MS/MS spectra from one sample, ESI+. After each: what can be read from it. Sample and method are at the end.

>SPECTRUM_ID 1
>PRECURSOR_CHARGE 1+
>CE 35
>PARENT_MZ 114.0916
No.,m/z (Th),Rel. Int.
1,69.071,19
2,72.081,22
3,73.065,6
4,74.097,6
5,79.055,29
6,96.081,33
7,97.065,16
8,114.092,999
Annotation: [M+H]+ of C6H11NO, probably Caprolactam, OC1=NCCCCC1. Observed at 23.0 min.
Structure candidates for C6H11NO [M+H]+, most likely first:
- 0.71 Caprolactam, OC1=NCCCCC1
- 0.29 something else
Annotated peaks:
- 69.071 C5H9+
- 72.081 C4H10N+
- 73.065 C4H9O+
- 79.055 C6H7+
- 96.081 C6H10N+
- 97.065 C6H9O+
- 114.092 precursor

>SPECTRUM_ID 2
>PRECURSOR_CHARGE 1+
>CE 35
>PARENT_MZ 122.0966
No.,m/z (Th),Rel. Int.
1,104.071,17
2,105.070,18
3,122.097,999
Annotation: The ion is C8H12N+. A better scan would help confirm this. Observed at 23.0 min.
Annotated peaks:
- 105.070 C8H9+
- 122.097 precursor

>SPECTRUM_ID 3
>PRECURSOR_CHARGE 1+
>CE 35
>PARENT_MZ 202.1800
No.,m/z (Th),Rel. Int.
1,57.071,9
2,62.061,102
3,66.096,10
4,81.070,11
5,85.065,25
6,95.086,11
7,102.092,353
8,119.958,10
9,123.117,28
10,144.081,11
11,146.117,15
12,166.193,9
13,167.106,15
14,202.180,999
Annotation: [M+H]+ of C11H23NO2; a weak lead is 4-Hydroxy-1-(2-hydroxyethyl)-2,2,6,6-tetramethylpiperidine, CC1(C)CC(O)CC(C)(C)N1CCO or something close to it. Class: Piperidines. Observed at 23.0 min.
Structure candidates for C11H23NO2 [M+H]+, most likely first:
- 0.39 4-Hydroxy-1-(2-hydroxyethyl)-2,2,6,6-tetramethylpiperidine, CC1(C)CC(O)CC(C)(C)N1CCO
- 0.04 1-(2-hydroxyethyl)-2,2,5,6-tetramethylpiperidin-4-ol, CC1C(O)CC(C)(C)N(CCO)C1C
- 0.04 1-(2-hydroxyethyl)-2,2,5,5-tetramethylpiperidin-4-ol, CC1(C)CN(CCO)C(C)(C)CC1O
- 0.53 something else
Annotated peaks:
- 62.061 C2H8NO+
- 85.065 C5H9O+
- 102.092 C5H12NO+
- 123.117 C9H15+
- 146.117 C7H16NO2+
- 202.180 precursor

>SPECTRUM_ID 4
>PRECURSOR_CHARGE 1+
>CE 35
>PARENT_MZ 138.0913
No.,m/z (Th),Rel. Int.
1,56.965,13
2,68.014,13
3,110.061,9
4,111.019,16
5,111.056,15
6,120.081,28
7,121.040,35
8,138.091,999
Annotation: Ion formula probably C8H12NO+. This spectrum alone may not be enough to confirm it. Observed at 23.0 min.

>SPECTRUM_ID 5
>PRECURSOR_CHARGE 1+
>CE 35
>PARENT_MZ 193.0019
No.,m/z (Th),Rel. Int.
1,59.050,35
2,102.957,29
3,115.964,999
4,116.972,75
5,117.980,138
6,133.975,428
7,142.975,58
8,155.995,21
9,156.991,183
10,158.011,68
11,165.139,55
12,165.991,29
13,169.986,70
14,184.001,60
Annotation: Likely inorganic or metal-containing ion. Observed at 23.1 min.

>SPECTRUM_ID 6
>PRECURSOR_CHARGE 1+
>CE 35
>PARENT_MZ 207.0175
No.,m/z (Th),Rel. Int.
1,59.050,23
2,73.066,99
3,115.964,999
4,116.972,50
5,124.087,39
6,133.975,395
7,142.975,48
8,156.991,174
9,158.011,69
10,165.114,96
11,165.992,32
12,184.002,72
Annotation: Likely inorganic or metal-containing ion. Observed at 23.1 min.

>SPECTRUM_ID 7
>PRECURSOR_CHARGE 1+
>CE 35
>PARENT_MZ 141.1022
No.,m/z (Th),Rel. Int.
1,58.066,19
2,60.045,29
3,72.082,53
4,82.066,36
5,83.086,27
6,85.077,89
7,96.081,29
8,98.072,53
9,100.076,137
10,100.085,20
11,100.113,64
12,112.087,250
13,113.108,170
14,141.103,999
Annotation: The ion is C7H13N2O+. The spectrum may be mixed. Observed at 23.1 min.
Annotated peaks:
- 58.066 C3H8N+
- 60.045 C2H6NO+
- 72.082 C4H10N+
- 82.066 C5H8N+
- 83.086 C6H11+
- 85.077 C4H9N2+
- 96.081 C6H10N+
- 100.076 C5H10NO+
- 113.108 C6H13N2+
- 141.103 precursor

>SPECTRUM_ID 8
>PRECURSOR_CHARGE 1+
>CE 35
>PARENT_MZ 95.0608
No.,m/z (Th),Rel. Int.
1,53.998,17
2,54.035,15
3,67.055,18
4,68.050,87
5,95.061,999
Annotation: Ion C5H7N2+, likely [M+H]+ of C5H6N2; structure open. Observed at 23.1 min.
Structure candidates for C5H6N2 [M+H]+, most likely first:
- 0.12 2-methylpyrazine, Cc1cnccn1
- 0.07 1-Vinylimidazole, C=Cn1ccnc1
- 0.81 something else
Annotated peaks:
- 54.035 C3H4N+
- 68.050 C4H6N+
- 95.061 precursor

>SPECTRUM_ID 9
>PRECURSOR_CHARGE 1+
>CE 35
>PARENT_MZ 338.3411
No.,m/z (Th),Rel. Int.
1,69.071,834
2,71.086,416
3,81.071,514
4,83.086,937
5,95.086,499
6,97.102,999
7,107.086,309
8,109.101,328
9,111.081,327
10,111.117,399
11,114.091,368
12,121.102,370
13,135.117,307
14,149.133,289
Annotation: A weak lead: FA 22:1 amide, C22H43NO, [M+H]+. Observed at 23.2 min.
Annotated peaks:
- 69.071 C5H9+
- 71.086 C5H11+
- 81.071 C6H9+
- 83.086 C6H11+
- 95.086 C7H11+
- 97.102 C7H13+
- 107.086 C8H11+
- 109.101 C8H13+
- 111.081 C7H11O+
- 111.117 C8H15+
- 114.091 C6H12NO+
- 121.102 C9H13+
- 135.117 C10H15+
- 149.133 C11H17+

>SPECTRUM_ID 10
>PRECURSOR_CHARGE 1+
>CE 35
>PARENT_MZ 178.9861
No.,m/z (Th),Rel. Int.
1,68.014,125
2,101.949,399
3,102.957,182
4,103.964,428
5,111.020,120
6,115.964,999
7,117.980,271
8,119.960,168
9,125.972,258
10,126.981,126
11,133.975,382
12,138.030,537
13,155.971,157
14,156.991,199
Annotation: Likely inorganic or metal-containing ion. Observed at 23.2 min.

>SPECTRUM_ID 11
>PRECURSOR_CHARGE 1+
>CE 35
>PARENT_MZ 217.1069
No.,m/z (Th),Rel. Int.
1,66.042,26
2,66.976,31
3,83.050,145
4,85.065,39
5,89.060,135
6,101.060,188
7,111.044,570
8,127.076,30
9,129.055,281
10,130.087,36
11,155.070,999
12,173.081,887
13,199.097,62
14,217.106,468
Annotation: Tentatively Lactone G (AA-DEG), O=C1CCCCC(=O)OCCOCCO1 (C10H16O5, [M+H]+). Observed at 23.2 min.
Structure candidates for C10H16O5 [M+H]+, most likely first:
- 0.62 Lactone G (AA-DEG), O=C1CCCCC(=O)OCCOCCO1
- 0.38 something else
Annotated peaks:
- 83.050 C5H7O+
- 89.060 C4H9O2+
- 101.060 C5H9O2+
- 111.044 C6H7O2+
- 129.055 C6H9O3+
- 155.070 C8H11O3+
- 173.081 C8H13O4+
- 199.097 C10H15O4+
- 217.106 precursor

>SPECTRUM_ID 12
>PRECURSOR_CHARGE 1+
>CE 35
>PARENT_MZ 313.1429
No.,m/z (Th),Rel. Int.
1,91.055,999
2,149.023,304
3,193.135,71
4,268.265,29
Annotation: Likely Benzyl butyl phthalate, CCCCOC(=O)c1ccccc1C(=O)OCc1ccccc1 or a close isomer (C19H20O4, [M+H]+). Observed at 23.2 min.
Structure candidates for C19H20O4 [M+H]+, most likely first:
- 0.86 Benzyl butyl phthalate, CCCCOC(=O)c1ccccc1C(=O)OCc1ccccc1
- 0.14 something else
Annotated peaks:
- 91.055 C7H7+
- 149.023 C8H5O3+

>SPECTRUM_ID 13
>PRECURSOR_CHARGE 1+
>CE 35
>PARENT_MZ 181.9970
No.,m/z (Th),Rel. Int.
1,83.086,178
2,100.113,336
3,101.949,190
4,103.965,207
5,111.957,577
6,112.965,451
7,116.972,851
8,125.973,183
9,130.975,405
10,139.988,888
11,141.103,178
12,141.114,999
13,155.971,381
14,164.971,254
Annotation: Probably not a sample metabolite as such: nickel adduct ion, NiC4H9N2ONa+. The spectrum may be mixed. Observed at 23.3 min.

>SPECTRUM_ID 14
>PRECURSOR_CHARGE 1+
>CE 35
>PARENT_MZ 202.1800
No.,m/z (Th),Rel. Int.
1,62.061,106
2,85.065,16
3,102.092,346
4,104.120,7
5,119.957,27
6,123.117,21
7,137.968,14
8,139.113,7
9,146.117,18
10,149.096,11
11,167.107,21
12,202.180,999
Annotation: [M+H]+ of C11H23NO2; a weak lead is 4-Hydroxy-1-(2-hydroxyethyl)-2,2,6,6-tetramethylpiperidine, CC1(C)CC(O)CC(C)(C)N1CCO or something close to it. Observed at 23.4 min.
Structure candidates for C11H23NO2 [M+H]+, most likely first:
- 0.39 4-Hydroxy-1-(2-hydroxyethyl)-2,2,6,6-tetramethylpiperidine, CC1(C)CC(O)CC(C)(C)N1CCO
- 0.04 1-(2-hydroxyethyl)-2,2,5,6-tetramethylpiperidin-4-ol, CC1C(O)CC(C)(C)N(CCO)C1C
- 0.04 1-(2-hydroxyethyl)-2,2,5,5-tetramethylpiperidin-4-ol, CC1(C)CN(CCO)C(C)(C)CC1O
- 0.53 something else
Annotated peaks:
- 62.061 C2H8NO+
- 85.065 C5H9O+
- 102.092 C5H12NO+
- 123.117 C9H15+
- 146.117 C7H16NO2+
- 202.180 precursor

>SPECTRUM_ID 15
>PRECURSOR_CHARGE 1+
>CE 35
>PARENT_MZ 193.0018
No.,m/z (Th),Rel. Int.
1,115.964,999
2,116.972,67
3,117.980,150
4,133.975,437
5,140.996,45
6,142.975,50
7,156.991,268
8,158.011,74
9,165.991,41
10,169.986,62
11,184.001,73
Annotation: Likely inorganic or metal-containing ion. Observed at 23.4 min.

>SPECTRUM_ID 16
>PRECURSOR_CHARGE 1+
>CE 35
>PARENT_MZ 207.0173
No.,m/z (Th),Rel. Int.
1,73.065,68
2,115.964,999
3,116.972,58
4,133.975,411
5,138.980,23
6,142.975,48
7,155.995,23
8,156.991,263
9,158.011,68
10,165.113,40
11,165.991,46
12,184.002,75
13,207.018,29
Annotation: Likely inorganic or metal-containing ion. Observed at 23.5 min.

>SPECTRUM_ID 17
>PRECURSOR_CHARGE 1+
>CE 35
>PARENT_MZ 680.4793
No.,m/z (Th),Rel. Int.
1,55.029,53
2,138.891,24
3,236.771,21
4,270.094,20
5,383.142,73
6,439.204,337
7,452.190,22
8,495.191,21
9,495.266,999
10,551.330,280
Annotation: [M+NH4]+ of C42H63O4P; a weak lead is Tris(2,4-di-tert-butylphenyl)phosphate, CC(C)(C)c1ccc(OP(=O)(Oc2ccc(C(C)(C)C)cc2C(C)(C)C)Oc2ccc(C(C)(C)C)cc2C(C)(C)C)c(C(C)(C)C)c1 or something close to it. Observed at 23.5 min.
Structure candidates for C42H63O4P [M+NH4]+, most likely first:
- 0.46 Tris(2,4-di-tert-butylphenyl)phosphate, CC(C)(C)c1ccc(OP(=O)(Oc2ccc(C(C)(C)C)cc2C(C)(C)C)Oc2ccc(C(C)(C)C)cc2C(C)(C)C)c(C(C)(C)C)c1
- 0.03 tris(3,5-ditert-butylphenyl) phosphate, CC(C)(C)c1cc(OP(=O)(Oc2cc(C(C)(C)C)cc(C(C)(C)C)c2)Oc2cc(C(C)(C)C)cc(C(C)(C)C)c2)cc(C(C)(C)C)c1
- 0.51 something else
Annotated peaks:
- 383.142 C22H24O4P+
- 439.204 C26H32O4P+
- 495.266 C30H40O4P+
- 551.330 C34H48O4P+

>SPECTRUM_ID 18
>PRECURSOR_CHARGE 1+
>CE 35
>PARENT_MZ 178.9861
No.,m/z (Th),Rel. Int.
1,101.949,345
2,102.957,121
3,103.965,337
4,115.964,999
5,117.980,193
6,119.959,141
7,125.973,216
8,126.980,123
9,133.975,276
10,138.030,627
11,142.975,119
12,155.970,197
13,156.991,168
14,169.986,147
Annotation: Likely inorganic or metal-containing ion. Observed at 23.5 min.

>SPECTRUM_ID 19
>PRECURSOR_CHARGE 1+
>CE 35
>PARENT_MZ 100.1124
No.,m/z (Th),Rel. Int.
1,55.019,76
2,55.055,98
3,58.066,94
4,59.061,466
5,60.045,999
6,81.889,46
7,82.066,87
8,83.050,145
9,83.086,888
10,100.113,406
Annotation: The ion is C6H14N+. Observed at 23.5 min.

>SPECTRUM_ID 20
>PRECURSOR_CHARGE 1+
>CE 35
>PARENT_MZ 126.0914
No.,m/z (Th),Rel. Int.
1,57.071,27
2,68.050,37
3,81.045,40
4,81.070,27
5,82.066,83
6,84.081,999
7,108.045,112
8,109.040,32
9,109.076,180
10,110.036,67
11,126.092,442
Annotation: Ion formula probably C7H12NO+. The spectrum may be mixed. Observed at 23.6 min.
Annotated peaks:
- 82.066 C5H8N+
- 84.081 C5H10N+
- 126.092 precursor

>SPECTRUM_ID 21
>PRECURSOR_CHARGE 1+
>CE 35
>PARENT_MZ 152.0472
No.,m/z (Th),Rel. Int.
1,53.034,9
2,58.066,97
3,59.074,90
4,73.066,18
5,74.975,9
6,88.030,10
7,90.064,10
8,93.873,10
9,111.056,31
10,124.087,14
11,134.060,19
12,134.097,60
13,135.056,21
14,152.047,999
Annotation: Ion C6H11KNO+, likely [M+K]+ of C6H11NO; structure open. This ion alone may not settle the call. Observed at 23.6 min.
Annotated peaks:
- 58.066 C3H8N+
- 73.066 C4H9O+
- 152.047 precursor

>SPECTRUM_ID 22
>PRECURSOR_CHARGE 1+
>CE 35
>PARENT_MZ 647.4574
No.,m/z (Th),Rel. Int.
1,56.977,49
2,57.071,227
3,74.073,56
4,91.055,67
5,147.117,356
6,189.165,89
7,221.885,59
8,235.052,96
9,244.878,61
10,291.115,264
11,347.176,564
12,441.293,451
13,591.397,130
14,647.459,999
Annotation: Tentatively Irgafos 168, CC(C)(C)c1ccc(OP(Oc2ccc(C(C)(C)C)cc2C(C)(C)C)Oc2ccc(C(C)(C)C)cc2C(C)(C)C)c(C(C)(C)C)c1 (C42H63O3P, [M+H]+). Class: Benzene and substituted derivatives. Observed at 23.6 min.
Structure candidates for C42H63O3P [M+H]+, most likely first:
- 0.60 Irgafos 168, CC(C)(C)c1ccc(OP(Oc2ccc(C(C)(C)C)cc2C(C)(C)C)Oc2ccc(C(C)(C)C)cc2C(C)(C)C)c(C(C)(C)C)c1
- 0.04 tris(3,5-ditert-butylphenyl) phosphite, CC(C)(C)c1cc(OP(Oc2cc(C(C)(C)C)cc(C(C)(C)C)c2)Oc2cc(C(C)(C)C)cc(C(C)(C)C)c2)cc(C(C)(C)C)c1
- 0.36 something else
Annotated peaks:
- 57.071 C4H9+
- 91.055 C7H7+
- 147.117 C11H15+
- 189.165 C14H21+
- 235.052 C12H12O3P+
- 291.115 C16H20O3P+
- 347.176 C20H28O3P+
- 591.397 C38H56O3P+
- 647.459 precursor

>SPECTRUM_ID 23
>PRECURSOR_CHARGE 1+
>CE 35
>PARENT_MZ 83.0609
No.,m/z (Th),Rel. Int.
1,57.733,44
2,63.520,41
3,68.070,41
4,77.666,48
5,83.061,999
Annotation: Ion formula probably C4H7N2+. This ion alone may not settle the call. Observed at 23.7 min.

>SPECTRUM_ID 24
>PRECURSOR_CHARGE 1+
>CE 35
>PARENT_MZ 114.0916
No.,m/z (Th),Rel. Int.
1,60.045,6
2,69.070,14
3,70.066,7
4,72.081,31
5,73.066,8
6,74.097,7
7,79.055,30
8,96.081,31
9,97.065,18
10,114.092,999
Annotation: Tentatively Caprolactam, OC1=NCCCCC1 (C6H11NO, [M+H]+). Observed at 23.7 min.
Structure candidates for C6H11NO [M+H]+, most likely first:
- 0.69 Caprolactam, OC1=NCCCCC1
- 0.31 something else
Annotated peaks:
- 60.045 C2H6NO+
- 69.070 C5H9+
- 70.066 C4H8N+
- 72.081 C4H10N+
- 73.066 C4H9O+
- 79.055 C6H7+
- 96.081 C6H10N+
- 97.065 C6H9O+
- 114.092 precursor

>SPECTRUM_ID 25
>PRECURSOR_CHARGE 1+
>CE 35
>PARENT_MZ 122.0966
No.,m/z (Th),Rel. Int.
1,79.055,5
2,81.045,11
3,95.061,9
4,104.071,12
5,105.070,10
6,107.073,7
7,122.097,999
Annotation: Ion C8H12N+, likely [M+H]+ of C8H11N; structure open. Observed at 23.7 min.

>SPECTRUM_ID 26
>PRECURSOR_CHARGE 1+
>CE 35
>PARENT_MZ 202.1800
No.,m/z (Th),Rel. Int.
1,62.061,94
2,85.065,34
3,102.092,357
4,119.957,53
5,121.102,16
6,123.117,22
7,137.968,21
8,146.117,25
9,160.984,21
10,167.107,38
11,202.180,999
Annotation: [M+H]+ of C11H23NO2; a weak lead is 4-Hydroxy-1-(2-hydroxyethyl)-2,2,6,6-tetramethylpiperidine, CC1(C)CC(O)CC(C)(C)N1CCO or something close to it. Observed at 23.8 min.
Structure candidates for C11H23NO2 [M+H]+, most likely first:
- 0.38 4-Hydroxy-1-(2-hydroxyethyl)-2,2,6,6-tetramethylpiperidine, CC1(C)CC(O)CC(C)(C)N1CCO
- 0.04 1-(2-hydroxyethyl)-2,2,5,6-tetramethylpiperidin-4-ol, CC1C(O)CC(C)(C)N(CCO)C1C
- 0.04 1-(2-hydroxyethyl)-2,2,5,5-tetramethylpiperidin-4-ol, CC1(C)CN(CCO)C(C)(C)CC1O
- 0.54 something else
Annotated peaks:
- 62.061 C2H8NO+
- 85.065 C5H9O+
- 102.092 C5H12NO+
- 121.102 C9H13+
- 123.117 C9H15+
- 146.117 C7H16NO2+
- 202.180 precursor

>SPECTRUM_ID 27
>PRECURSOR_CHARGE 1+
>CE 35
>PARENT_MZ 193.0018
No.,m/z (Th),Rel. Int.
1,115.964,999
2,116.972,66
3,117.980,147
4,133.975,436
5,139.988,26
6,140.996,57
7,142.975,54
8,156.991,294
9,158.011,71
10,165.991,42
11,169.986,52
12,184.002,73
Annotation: Likely inorganic or metal-containing ion. Observed at 23.8 min.

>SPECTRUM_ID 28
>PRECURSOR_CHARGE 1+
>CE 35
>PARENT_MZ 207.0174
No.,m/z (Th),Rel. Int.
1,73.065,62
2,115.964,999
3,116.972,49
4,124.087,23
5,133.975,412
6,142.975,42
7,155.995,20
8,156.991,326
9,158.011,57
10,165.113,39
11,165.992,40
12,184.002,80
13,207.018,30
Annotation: Likely inorganic or metal-containing ion. Observed at 23.8 min.

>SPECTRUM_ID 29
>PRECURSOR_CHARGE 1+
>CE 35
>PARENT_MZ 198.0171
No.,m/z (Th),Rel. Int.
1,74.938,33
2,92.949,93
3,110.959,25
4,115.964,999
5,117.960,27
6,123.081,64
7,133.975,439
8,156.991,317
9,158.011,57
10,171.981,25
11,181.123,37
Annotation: Likely inorganic or metal-containing ion. Observed at 23.8 min.

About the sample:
Sample: blank or medium control
Repository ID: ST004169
